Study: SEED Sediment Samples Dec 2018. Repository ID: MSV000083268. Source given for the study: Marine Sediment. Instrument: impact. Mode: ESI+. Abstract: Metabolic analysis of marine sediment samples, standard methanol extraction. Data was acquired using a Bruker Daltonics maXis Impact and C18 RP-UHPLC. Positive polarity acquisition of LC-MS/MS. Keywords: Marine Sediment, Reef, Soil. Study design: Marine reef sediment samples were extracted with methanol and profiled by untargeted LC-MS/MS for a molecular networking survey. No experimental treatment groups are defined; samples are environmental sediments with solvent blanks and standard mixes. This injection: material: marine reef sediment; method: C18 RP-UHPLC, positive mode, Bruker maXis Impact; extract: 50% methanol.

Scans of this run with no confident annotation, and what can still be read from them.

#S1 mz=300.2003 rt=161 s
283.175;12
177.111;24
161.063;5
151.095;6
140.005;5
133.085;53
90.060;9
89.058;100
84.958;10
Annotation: Tentative composition C12H30NO7+. This scan alone may not settle the call.

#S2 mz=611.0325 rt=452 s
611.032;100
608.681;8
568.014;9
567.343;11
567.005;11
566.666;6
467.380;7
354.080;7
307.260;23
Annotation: Likely inorganic or metal-containing ion. This scan alone may not settle the call.

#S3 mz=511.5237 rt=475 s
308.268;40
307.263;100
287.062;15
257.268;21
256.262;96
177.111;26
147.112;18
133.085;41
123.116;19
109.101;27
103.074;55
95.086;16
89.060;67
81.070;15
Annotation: By mass alone: 147.112 C6H15N2O2+, 109.101 C8H13+, 95.086 C7H11+, 89.060 C4H9O2+, 81.070 C6H9+. Often a marker: 89.060 (polyethylene glycol unit); isomers are possible.

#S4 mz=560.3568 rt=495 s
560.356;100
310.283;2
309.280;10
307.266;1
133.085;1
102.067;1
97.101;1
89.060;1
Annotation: By mass alone: 133.085 C6H13O3+, 97.101 C7H13+, 89.060 C4H9O2+.

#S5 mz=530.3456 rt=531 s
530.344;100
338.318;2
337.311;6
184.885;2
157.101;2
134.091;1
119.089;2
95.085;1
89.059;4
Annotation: By mass alone: 157.101 C12H13+, 95.085 C7H11+.

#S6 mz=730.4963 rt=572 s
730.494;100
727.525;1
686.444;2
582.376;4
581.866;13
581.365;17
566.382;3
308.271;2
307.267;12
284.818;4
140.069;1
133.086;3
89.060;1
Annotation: By mass alone: 133.086 C6H13O3+, 89.060 C4H9O2+. Often a marker: 133.086 (polyethylene glycol unit); isomers are possible.
